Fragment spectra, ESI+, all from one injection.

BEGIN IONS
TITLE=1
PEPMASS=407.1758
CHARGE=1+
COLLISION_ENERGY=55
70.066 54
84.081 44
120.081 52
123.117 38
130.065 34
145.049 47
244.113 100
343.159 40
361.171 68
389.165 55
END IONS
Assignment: Neutral losses: CH2O2 to 361.171. Low-mass fragments fit 130.065 C9H8N+, 123.117 C9H15+, 120.081 C8H10N+, 84.081 C5H10N+, 70.066 C4H8N+. Formula: undetermined. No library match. RT 4.9 min.

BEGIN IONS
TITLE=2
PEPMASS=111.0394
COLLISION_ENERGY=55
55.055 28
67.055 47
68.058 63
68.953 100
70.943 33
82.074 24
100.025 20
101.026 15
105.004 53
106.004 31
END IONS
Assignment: Formula: undetermined. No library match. RT 5.0 min.

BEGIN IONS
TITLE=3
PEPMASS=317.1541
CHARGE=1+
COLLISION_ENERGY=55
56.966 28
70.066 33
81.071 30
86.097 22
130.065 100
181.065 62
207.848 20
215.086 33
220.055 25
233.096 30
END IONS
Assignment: Low-mass fragments fit 130.065 C9H8N+, 86.097 C5H12N+, 81.071 C6H9+, 70.066 C4H8N+. Formula: undetermined. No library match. RT 5.1 min.

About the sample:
Organism: Bacteroides fragilis
Acquired on: Thermo Q-Exactive HF
Strain: ATCC 25285
Time: 24 h
Material: microbial cells
Method: Fmoc-derivatization-LC-HRMS
Treatment: 13C-labelled inulin tracer
This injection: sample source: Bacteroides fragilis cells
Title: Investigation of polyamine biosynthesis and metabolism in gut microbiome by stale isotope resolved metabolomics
